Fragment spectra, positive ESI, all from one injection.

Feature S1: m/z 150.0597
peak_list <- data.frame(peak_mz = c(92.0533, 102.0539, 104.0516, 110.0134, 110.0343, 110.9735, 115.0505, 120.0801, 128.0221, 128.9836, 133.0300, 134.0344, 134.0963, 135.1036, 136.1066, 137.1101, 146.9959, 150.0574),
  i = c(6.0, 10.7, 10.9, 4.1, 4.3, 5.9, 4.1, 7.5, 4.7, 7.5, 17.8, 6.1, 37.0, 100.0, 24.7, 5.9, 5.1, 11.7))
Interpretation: The ion is C5H12NO2S+. Elutes at 0.4 min.

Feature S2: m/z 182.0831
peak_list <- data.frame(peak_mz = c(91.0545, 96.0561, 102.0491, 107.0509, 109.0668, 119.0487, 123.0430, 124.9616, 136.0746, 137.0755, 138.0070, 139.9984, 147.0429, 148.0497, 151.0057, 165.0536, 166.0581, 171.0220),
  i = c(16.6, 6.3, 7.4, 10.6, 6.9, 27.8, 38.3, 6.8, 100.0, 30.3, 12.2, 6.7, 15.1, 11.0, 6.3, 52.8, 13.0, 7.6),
  label = c("C7H7+ (C2H5NO3 lost)", NA, NA, NA, NA, "C8H7O+ (CH5NO2 lost)", "C7H7O2+ (C2H5NO lost)", NA, "C8H10NO+ (CH2O2 lost)", NA, NA, NA, "C9H7O2+ (H2O + NH3 lost)", NA, NA, "C9H9O3+ (NH3 lost)", NA, NA))
Interpretation: Best ion formula, uncertain: C9H12NO3+. Elutes at 0.4 min.
Candidates for C9H11NO3 [M+H]+, with the chance of each: Tyrosine, NC(Cc1ccc(O)cc1)C(=O)O, p=32%; o-Tyrosine, NC(Cc1ccccc1O)C(=O)O, p=7%; 3-Hydroxyphenylalanine, NC(Cc1cccc(O)c1)C(=O)O, p=4%; none of these, p=57%

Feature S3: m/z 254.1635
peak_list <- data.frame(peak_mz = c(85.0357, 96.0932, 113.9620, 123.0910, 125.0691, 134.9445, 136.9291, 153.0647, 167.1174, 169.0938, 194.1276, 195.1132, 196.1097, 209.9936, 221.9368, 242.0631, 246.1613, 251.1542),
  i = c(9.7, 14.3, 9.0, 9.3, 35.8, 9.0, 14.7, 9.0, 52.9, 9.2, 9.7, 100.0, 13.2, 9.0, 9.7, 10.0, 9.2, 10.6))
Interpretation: Best ion formula, uncertain: C11H20N5O2+. A better scan would help confirm this. Elutes at 0.5 min.

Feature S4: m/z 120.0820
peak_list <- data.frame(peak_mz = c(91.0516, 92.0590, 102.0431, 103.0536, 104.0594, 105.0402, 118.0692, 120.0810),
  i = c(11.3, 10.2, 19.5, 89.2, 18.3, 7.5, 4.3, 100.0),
  label = c(NA, NA, NA, "C8H7+ (NH3 lost)", NA, NA, NA, "C8H10N+ precursor"))
Interpretation: The ion is C8H10N+. A better scan would help confirm this. Elutes at 0.6 min.

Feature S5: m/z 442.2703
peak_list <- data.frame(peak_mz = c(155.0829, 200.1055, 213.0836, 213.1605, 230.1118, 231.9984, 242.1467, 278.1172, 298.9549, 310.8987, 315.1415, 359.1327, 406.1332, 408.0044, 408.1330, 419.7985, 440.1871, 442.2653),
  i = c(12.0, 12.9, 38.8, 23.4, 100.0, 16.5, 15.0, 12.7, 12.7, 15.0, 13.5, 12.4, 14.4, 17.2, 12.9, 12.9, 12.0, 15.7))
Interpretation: Best ion formula, uncertain: C20H36N5O6+. This spectrum alone may not be enough to confirm it. Elutes at 1.0 min.

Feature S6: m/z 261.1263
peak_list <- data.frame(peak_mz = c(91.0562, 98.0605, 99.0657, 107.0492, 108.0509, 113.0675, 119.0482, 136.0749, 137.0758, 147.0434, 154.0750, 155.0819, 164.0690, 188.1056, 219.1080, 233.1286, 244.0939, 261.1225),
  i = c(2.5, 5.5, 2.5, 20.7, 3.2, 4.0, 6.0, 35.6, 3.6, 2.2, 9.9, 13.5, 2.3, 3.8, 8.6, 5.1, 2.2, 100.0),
  label = c(NA, "C5H8NO+", NA, "C7H7O+", NA, NA, "C8H7O+", "C8H10NO+", NA, "C9H7O2+", NA, NA, "C9H10NO2+ (C5H7NO lost)", "C12H14NO+ (C2H3NO2 lost)", NA, "C13H17N2O2+ (CO lost)", NA, "C14H17N2O3+ precursor"))
Interpretation: [M+H]+ of C14H16N2O3; probably cyclo(tyrosyl-prolyl), O=C1NC(Cc2ccc(O)cc2)C(=O)N2CCCC12 or a near isomer. Class: Carboxylic acids and derivatives. Elutes at 2.0 min.
Candidates for C14H16N2O3 [M+H]+, with the chance of each: cyclo(tyrosyl-prolyl), O=C1NC(Cc2ccc(O)cc2)C(=O)N2CCCC12, p=86%; none of these, p=14%

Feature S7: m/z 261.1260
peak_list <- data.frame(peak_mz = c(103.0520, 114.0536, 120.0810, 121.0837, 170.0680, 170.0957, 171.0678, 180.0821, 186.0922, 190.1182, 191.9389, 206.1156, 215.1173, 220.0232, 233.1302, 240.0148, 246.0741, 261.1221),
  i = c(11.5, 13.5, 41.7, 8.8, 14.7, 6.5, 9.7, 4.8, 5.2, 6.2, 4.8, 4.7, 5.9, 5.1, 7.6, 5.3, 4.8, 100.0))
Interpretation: Best ion formula, uncertain: C14H17N2O3+. A better scan would help confirm this. Elutes at 3.1 min.

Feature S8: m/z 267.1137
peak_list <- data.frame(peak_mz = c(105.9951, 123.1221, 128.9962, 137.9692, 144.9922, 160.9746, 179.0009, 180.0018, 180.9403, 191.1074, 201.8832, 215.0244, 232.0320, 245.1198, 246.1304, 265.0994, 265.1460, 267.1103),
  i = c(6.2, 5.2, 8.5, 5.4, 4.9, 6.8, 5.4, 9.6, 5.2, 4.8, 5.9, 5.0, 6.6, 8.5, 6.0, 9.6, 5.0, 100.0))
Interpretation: The ion is C14H16N2NaO2+. This ion alone may not settle the call. Elutes at 3.8 min.

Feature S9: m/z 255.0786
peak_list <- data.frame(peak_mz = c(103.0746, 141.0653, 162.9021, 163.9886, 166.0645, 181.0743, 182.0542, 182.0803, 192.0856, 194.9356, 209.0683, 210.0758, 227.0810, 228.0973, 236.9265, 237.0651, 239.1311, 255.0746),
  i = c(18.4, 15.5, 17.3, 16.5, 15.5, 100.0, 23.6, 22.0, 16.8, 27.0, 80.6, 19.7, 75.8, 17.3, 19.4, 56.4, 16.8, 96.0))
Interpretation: Best ion formula, uncertain: C14H11N2O3+. A better scan would help confirm this. Elutes at 6.0 min.

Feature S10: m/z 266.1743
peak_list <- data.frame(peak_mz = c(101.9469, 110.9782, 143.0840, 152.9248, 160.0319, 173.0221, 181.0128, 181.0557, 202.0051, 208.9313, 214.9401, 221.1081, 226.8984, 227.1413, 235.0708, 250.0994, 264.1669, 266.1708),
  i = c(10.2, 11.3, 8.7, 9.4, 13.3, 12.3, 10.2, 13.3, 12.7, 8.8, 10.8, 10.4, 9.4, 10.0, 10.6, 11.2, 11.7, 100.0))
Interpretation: The ion is C13H25NNaO3+. This ion alone may not settle the call. Some main peaks are unassigned, so the spectrum may be mixed. Elutes at 6.0 min.

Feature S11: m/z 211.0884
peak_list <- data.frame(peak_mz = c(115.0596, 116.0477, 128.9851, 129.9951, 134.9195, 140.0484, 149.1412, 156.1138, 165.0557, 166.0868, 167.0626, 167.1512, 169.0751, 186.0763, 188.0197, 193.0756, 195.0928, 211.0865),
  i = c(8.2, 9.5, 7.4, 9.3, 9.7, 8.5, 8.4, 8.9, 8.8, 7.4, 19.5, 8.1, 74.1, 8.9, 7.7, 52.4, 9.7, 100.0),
  label = c(NA, NA, NA, NA, NA, "C10H6N+ (C3H5NO lost)", NA, NA, "C12H7N+•", NA, NA, NA, "C11H9N2+ (C2H2O lost)", NA, NA, "C13H9N2+ (H2O lost)", NA, "C13H11N2O+ precursor"))
Interpretation: Ion C13H11N2O+, likely [M+H]+ of C13H10N2O; structure open. Elutes at 6.2 min.
Candidates for C13H10N2O [M+H]+, with the chance of each: 1-acetyl beta carboline, CC(=O)c1nccc2c1[nH]c1ccccc12, p=32%; none of these, p=68%

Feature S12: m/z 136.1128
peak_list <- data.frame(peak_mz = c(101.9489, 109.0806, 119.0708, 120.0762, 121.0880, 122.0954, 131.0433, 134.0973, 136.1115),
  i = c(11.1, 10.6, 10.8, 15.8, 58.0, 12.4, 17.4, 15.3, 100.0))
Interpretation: The ion is C9H14N+. Elutes at 8.9 min.

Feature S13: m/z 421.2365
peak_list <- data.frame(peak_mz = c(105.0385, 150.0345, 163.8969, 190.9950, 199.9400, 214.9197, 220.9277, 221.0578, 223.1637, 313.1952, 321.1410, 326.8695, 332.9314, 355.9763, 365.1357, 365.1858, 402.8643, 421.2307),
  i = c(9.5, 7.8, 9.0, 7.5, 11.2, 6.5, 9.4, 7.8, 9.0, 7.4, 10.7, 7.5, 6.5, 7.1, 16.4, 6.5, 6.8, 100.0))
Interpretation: Best ion formula, uncertain: C18H39NaO7P+. Elutes at 9.6 min.

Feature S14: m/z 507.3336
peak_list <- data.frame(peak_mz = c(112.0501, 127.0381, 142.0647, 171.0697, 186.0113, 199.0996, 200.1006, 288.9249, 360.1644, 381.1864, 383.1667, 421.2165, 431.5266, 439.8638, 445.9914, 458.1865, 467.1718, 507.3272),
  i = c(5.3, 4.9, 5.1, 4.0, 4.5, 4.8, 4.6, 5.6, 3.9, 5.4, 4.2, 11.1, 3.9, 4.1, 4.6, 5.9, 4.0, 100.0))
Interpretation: Best ion formula, uncertain: C29H47O7+. A better scan would help confirm this. Elutes at 10.1 min.

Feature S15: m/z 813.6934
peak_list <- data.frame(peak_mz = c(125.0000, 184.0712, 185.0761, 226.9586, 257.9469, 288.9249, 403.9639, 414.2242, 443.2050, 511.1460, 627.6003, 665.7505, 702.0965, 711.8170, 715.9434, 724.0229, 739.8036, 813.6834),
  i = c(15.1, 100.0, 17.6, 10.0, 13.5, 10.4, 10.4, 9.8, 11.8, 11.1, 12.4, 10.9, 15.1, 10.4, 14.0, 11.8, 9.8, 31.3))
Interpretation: Best ion formula, uncertain: C47H94N2O6P+. A better scan would help confirm this. Elutes at 10.3 min.

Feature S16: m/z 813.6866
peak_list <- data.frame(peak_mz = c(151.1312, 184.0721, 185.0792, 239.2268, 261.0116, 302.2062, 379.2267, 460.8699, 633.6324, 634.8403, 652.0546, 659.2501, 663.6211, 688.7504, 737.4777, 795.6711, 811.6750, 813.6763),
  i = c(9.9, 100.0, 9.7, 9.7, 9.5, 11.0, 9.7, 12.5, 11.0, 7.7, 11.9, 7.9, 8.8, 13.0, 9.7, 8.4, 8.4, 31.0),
  label = c(NA, "C5H15NO4P+", NA, NA, NA, NA, NA, NA, "C46H81+", NA, NA, NA, NA, NA, NA, "C47H92N2O5P+ (H2O lost)", NA, "C47H94N2O6P+ precursor"))
Interpretation: Probably SM 42:2;O2, C47H93N2O6P, as [M+H]+. Elutes at 10.8 min.

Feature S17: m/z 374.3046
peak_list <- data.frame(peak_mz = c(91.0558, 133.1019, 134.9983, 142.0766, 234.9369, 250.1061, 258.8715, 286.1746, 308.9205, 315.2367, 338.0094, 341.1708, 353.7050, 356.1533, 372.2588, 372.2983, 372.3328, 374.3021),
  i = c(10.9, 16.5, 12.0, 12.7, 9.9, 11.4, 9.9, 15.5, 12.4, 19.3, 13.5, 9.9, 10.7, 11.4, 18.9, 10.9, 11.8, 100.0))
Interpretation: Best ion formula, uncertain: C22H41NNaO2+. This ion alone may not settle the call. Some main peaks are unassigned, so the spectrum may be mixed. Elutes at 11.1 min.

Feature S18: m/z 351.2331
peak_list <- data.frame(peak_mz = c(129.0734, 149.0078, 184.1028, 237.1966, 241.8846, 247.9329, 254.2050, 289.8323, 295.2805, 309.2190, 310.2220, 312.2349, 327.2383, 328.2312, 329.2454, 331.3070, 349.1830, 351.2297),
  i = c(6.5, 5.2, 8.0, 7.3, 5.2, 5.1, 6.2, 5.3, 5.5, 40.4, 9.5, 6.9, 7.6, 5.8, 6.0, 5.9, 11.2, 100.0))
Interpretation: Best ion formula, uncertain: C22H32NaO2+. This ion alone may not settle the call. Elutes at 11.6 min.

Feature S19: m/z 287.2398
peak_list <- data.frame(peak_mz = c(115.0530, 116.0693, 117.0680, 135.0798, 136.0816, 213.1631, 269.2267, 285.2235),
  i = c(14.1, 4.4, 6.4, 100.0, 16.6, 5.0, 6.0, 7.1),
  label = c("C9H7+", NA, NA, "C9H11O+", NA, "C16H21+ (C4H10O lost)", NA, NA))
Interpretation: Best ion formula, uncertain: C20H31O+. This ion alone may not settle the call. Elutes at 11.8 min.

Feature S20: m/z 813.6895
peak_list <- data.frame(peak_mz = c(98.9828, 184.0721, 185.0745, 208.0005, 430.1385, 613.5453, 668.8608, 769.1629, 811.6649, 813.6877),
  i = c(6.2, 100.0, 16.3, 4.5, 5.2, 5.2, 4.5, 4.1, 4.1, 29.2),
  label = c("H4O4P+", "C5H15NO4P+", NA, "C5H7NO6P+", NA, NA, NA, NA, NA, "C47H94N2O6P+ precursor"))
Interpretation: Ion C47H94N2O6P+, likely [M+H]+ of C47H93N2O6P; structure open. Elutes at 11.9 min.

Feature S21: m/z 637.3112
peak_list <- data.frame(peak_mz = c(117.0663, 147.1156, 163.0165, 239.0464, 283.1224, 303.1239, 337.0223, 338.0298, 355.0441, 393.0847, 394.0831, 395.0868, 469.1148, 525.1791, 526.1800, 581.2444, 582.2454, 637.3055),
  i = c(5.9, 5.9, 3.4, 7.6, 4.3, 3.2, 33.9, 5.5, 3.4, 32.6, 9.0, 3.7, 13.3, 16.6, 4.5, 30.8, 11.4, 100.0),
  label = c(NA, "C11H15+", NA, "C11H12O4P+", NA, NA, "C11H15O8P2+", "C11H16O8P2+•", NA, "C15H23O8P2+", NA, NA, "C21H27O8P2+", "C25H35O8P2+", NA, NA, NA, "C33H51O8P2+ precursor"))
Interpretation: Best ion formula, uncertain: C33H51O8P2+. Elutes at 12.3 min.
Candidates for C33H50O8P2 [M+H]+, with the chance of each: CC(C)(C)c1ccc(OP2(=O)OCC3(CO2)COP(=O)(Oc2ccc(C(C)(C)C)cc2C(C)(C)C)OC3)c(C(C)(C)C)c1, p=47%; none of these, p=53%

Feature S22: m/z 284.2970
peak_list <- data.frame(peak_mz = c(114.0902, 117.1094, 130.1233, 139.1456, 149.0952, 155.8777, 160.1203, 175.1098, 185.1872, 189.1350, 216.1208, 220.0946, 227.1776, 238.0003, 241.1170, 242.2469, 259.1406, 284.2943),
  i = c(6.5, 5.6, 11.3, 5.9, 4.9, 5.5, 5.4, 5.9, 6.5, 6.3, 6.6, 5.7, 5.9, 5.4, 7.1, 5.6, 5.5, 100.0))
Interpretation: Best ion formula, uncertain: C18H38NO+. A better scan would help confirm this. Elutes at 12.5 min.

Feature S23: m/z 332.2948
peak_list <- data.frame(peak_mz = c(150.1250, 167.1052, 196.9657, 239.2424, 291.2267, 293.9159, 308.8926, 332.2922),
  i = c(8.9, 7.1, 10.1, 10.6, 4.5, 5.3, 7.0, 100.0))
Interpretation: Best ion formula, uncertain: C20H39NNaO+. This ion alone may not settle the call. Elutes at 12.6 min.

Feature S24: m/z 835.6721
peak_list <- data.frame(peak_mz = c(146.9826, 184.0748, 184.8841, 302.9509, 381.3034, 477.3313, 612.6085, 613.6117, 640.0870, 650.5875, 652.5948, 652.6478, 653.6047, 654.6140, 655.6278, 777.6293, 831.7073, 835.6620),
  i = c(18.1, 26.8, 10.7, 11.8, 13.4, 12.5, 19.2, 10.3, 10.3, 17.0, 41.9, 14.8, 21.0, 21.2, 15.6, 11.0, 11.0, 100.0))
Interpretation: Best ion formula, uncertain: C47H93N2NaO6P+. This ion alone may not settle the call. Elutes at 12.6 min.

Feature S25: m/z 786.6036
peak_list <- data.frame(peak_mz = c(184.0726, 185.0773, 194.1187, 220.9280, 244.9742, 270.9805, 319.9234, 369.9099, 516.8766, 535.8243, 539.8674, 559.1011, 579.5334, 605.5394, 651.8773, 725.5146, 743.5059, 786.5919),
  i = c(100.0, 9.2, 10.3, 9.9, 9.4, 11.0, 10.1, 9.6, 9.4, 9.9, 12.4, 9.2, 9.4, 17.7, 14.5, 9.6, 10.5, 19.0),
  label = c("C5H15NO4P+", NA, NA, NA, NA, NA, NA, NA, NA, NA, NA, NA, "C37H71O4+", NA, NA, NA, NA, "C44H85NO8P+ precursor"))
Interpretation: Best ion formula, uncertain: C44H85NO8P+. Elutes at 12.7 min.

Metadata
Organism: Actinomyces naeslundii
MS platform: maXis
Preparation in this study: Biofilm cultures extracted with ethyl acetate, then acetonitrile/methanol; UHPLC Kinetex C18 column, Bruker maXis qTOF, ESI positive mode, m/z 100-2000, data-dependent MS/MS.
Medium: SHI medium
Time: 5 h
Material: bacterial culture extract
Title: Actinomyces naeslundi oral isolate
Tags: oral bacteria lcms
